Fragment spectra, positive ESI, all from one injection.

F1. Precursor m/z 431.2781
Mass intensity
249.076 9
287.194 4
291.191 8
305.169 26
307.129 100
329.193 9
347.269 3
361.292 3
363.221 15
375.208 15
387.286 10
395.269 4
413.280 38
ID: Ion formula C26H39O5+; adduct and structure open. This scan alone may not settle the call. Much of the strong signal is not assigned to this ion. Observed at 7.2 min.

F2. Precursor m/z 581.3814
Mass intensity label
133.101 17 C10H13+
135.117 13 C10H15+
203.179 14 C15H23+
235.096 24 C13H15O4+
237.075 15 C12H13O5+
239.091 12 C12H15O5+
247.096 36 C14H15O4+
251.091 12 C13H15O5+
287.127 15 C17H19O4+
289.143 59 C17H21O4+
291.122 12 C16H19O5+
291.158 30 C17H23O4+
293.137 24 C16H21O5+
301.142 13 C18H21O4+
303.158 15 C18H23O4+
307.153 40 C17H23O5+
309.133 87 C16H21O6+
313.143 14 C19H21O4+
337.179 15 C22H25O3+
341.174 14 C21H25O4+
343.190 21 C21H27O4+
353.175 16 C22H25O4+
355.190 55 C22H27O4+
359.185 12 C21H27O5+
361.201 13 C21H29O5+
371.185 43 C22H27O5+
373.200 54 C22H29O5+
389.195 100 C22H29O6+
409.237 22 C26H33O4+
427.247 32 C26H35O5+
439.246 12 C27H35O5+
441.263 46 C27H37O5+
457.259 16 C27H37O6+
495.311 19 C31H43O5+ (C5H10O lost)
513.322 41 C31H45O6+ (C5H8 lost)
563.380 14
ID: Best ion formula, uncertain: C36H53O6+. Observed at 7.3 min.

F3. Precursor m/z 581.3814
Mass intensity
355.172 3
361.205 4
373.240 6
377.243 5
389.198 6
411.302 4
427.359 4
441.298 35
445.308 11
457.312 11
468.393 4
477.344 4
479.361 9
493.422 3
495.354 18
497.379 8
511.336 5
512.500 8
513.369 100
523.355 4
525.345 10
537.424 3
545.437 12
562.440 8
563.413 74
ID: Best ion formula, uncertain: C36H53O6+. This scan alone may not settle the call. Observed at 7.3 min.

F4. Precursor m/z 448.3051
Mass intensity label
95.085 12 C7H11+
109.101 7 C8H13+
111.116 6 C8H15+
118.122 10
121.102 6 C9H13+
123.117 8 C9H15+
127.075 6 C7H11O2+
135.117 8 C10H15+
150.136 5
175.148 6 C13H19+
183.979 4
187.148 99 C14H19+
205.159 48 C14H21O+
217.125 4
219.137 17 C14H19O2+
219.749 4
231.137 32 C15H19O2+
240.806 4
249.148 100 C15H21O3+
252.020 4
263.127 10 C15H19O4+
269.185 5
269.230 4
304.195 5
305.209 12 C19H29O3+
319.193 10
345.192 5
346.206 8
361.243 6
363.216 7 C21H31O5+ (C5H11N lost)
400.255 5
412.256 7
412.315 6
430.275 8
430.376 10
433.236 5
ID: Best ion formula, uncertain: C26H42NO5+. Observed at 7.3 min.

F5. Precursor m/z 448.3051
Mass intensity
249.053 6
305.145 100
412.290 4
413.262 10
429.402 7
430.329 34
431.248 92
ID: Best ion formula, uncertain: C26H42NO5+. This ion alone may not settle the call. Much of the strong signal is not assigned to this ion. Observed at 7.3 min.

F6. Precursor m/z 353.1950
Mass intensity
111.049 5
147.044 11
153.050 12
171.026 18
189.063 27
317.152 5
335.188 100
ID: Ion formula C19H29O6+; adduct and structure open. This scan alone may not settle the call. Observed at 7.3 min.

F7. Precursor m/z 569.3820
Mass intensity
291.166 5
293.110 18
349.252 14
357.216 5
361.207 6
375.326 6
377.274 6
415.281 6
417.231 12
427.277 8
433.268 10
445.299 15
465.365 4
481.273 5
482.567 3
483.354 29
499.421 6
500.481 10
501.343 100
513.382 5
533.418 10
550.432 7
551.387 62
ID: Ion formula C35H53O6+; adduct and structure open. This scan alone may not settle the call. Much of the strong signal is not assigned to this ion. Observed at 7.3 min.

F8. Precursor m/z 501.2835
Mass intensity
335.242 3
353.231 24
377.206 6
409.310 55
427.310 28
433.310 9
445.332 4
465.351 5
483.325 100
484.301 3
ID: Best ion formula, uncertain: C29H41O7+. This scan alone may not settle the call. Much of the strong signal is not assigned to this ion. Observed at 7.3 min.

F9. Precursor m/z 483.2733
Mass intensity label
91.054 4
97.064 3
109.065 3
111.080 16 C7H11O+
115.039 5 C5H7O3+
123.080 3
125.096 3
129.054 9 C6H9O3+
131.085 5 C10H11+
133.101 45 C10H13+
135.080 3
147.080 100 C10H11O+
149.096 19 C10H13O+
153.091 24 C9H13O2+
165.091 7 C10H13O2+
171.101 32 C9H15O3+
335.185 5 C19H27O5+
465.299 3
ID: Best ion formula, uncertain: C29H39O6+. Observed at 7.3 min.
Ranked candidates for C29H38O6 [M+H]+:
C=CCC1OC(c2ccc(CCC)cc2)OC2C(C(O)CO)OC(c3ccc(CCC)cc3)OC12 (0.11)
other (0.89)

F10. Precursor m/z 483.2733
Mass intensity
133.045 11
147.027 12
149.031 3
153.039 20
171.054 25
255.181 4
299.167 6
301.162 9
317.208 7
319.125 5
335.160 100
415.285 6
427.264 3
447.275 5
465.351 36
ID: Best ion formula, uncertain: C29H39O6+. This ion alone may not settle the call. Much of the strong signal is not assigned to this ion. Observed at 7.3 min.

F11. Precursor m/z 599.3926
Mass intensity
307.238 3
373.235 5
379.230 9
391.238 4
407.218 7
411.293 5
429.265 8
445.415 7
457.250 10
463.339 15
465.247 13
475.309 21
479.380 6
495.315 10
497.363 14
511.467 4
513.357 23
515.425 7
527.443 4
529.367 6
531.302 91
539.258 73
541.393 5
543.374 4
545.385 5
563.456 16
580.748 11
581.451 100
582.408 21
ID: Best ion formula, uncertain: C36H55O7+. Much of the strong signal is not assigned to this ion. Observed at 7.3 min.

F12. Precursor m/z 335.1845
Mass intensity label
99.044 34 C5H7O2+
107.085 4 C8H11+
109.064 4
111.080 24 C7H11O+
123.080 4 C8H11O+
125.096 4
147.080 100 C10H11O+
153.091 17 C9H13O2+
165.091 9 C10H13O2+
171.101 13 C9H15O3+
335.185 22 C19H27O5+ precursor
ID: Best ion formula, uncertain: C19H27O5+. Observed at 7.4 min.

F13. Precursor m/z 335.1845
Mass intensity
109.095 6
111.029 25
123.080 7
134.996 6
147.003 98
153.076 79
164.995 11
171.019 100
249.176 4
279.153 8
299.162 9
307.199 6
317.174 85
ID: Best ion formula, uncertain: C19H27O5+. This ion alone may not settle the call. Much of the strong signal is not assigned to this ion. Observed at 7.4 min.

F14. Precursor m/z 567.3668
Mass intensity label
133.101 9 C10H13+
135.117 7 C10H15+
147.117 7 C11H15+
179.034 8 C9H7O4+
219.101 8 C13H15O3+
221.081 14 C12H13O4+
237.075 52 C12H13O5+
275.127 27 C16H19O4+
277.143 28 C16H21O4+
287.127 11 C17H19O4+
289.142 6 C17H21O4+
291.122 8 C16H19O5+
293.138 49 C16H21O5+
295.116 14 C15H19O6+
299.127 15 C18H19O4+
315.159 7 C19H23O4+
327.159 12 C20H23O4+
337.179 11 C22H25O3+
339.158 14 C21H23O4+
341.174 7 C21H25O4+
343.190 9 C21H27O4+
345.169 27 C20H25O5+
355.190 27 C22H27O4+
357.169 48 C21H25O5+
373.200 15 C22H29O5+
375.179 100 C21H27O6+
395.221 12 C25H31O4+
411.248 6
413.231 23 C25H33O5+
425.231 12 C26H33O5+
431.242 8 C25H35O6+
443.242 12 C26H35O6+
481.294 13 C30H41O5+ (C5H10O lost)
495.310 19 C31H43O5+ (C4H8O lost)
499.304 19 C30H43O6+ (C5H8 lost)
567.363 11 C35H51O6+ precursor
ID: C35H51O6+; most likely C35H50O6 as [M+H]+. No structure assigned. Observed at 7.4 min.

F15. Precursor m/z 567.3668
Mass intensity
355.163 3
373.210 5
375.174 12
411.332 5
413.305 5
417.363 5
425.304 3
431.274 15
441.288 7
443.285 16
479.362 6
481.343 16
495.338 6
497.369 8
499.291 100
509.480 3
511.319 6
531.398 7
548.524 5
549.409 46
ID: Ion formula C35H51O6+; adduct and structure open. This scan alone may not settle the call. Much of the strong signal is not assigned to this ion. Observed at 7.4 min.

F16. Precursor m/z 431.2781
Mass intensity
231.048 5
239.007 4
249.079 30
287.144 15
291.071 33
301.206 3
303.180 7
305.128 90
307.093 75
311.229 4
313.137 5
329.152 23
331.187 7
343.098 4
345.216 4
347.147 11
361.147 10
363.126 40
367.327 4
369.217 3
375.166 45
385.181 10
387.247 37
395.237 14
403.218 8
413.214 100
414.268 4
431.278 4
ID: Ion formula C26H39O5+; adduct and structure open. This scan alone may not settle the call. Much of the strong signal is not assigned to this ion. Observed at 7.4 min.

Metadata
Source given for the study: soil microbial community
Instrument: LTQ Orbitrap Velos Pro
Sample: method: LC-MS/MS positive mode, reversed-phase lipidomics; time: 30 min after wet-up; material: arid grassland soil; treatment: rewetting with water to 19% gravimetric water
Dataset: Influence of drought and wet-up on the soil lipidome (PNNL Soils SFA)
Accession: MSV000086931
